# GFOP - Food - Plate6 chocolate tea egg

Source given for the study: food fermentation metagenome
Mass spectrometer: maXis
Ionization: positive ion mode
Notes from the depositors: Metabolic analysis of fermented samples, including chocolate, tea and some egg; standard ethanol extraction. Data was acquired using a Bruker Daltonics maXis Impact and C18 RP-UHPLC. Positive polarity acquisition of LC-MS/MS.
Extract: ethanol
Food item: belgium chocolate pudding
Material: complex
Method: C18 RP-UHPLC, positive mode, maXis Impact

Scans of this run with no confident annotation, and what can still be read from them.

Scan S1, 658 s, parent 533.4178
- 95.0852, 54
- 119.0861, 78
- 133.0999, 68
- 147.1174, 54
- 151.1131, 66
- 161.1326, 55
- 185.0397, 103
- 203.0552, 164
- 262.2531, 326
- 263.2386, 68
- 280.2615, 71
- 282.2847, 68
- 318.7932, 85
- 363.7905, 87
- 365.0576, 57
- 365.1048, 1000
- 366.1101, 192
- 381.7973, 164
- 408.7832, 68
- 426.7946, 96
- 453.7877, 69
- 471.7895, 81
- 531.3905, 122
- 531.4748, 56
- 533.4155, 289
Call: Low-mass fragments fit 161.1326 C12H17+, 151.1131 C10H15O+, 147.1174 C11H15+, 119.0861 C9H11+, 95.0852 C7H11+. Formula: undetermined. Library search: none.

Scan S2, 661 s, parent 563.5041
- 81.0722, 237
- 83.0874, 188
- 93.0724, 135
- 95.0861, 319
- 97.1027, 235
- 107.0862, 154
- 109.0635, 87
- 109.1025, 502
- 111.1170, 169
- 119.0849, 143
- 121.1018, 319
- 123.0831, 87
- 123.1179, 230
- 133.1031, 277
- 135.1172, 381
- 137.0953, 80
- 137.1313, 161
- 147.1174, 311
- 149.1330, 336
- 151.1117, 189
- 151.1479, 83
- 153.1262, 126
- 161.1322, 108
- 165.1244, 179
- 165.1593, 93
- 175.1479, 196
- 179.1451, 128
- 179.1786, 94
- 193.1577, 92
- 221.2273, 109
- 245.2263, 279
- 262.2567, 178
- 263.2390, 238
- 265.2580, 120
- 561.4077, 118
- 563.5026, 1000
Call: Formula candidates: C36H67O4+ 0.59. Under C36H67O4+: main product ions: 263.2390 C18H31O+, 221.2273 C16H29+, 179.1451 C12H19O+, 151.1117 C10H15O+, 149.1330 C11H17+, 147.1174 C11H15+, 135.1172 C10H15+, 123.1179 C9H15+, 121.1018 C9H13+, 111.1170 C8H15+, 109.1025 C8H13+, 107.0862 C8H11+, 97.1027 C7H13+, 95.0861 C7H11+. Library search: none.

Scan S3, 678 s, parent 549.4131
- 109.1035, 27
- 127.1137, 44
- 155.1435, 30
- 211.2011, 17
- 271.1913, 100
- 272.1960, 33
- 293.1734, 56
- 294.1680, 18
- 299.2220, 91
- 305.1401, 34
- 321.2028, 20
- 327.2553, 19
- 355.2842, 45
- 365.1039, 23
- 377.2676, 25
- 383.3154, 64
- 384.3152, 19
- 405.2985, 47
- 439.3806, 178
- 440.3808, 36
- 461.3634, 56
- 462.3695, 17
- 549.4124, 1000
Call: Tentative composition C31H58NaO6+.
Assigned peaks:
155.1435 C10H19O+
271.1913 C15H27O4+
293.1734 C15H26NaO4+
327.2553 C19H35O4+
355.2842 C19H40NaO4+
377.2676 C21H38NaO4+
383.3154 C21H44NaO4+
405.2985 C23H42NaO4+
549.4124 C31H58NaO6+ precursor

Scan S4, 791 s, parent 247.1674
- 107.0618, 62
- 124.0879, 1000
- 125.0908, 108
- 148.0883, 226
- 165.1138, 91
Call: Tentative composition C12H19N6+.
Assigned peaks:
107.0618 C6H7N2+
124.0879 C6H10N3+
148.0883 C8H10N3+ (C4H9N3 lost)
165.1138 C8H13N4+ (C4H6N2 lost)

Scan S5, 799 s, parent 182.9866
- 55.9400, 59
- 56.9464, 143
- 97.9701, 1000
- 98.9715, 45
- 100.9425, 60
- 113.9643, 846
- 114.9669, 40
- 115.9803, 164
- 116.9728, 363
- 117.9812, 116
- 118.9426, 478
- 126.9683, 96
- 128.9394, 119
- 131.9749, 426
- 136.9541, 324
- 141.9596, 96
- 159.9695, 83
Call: Reads as inorganic or metal-containing ion.
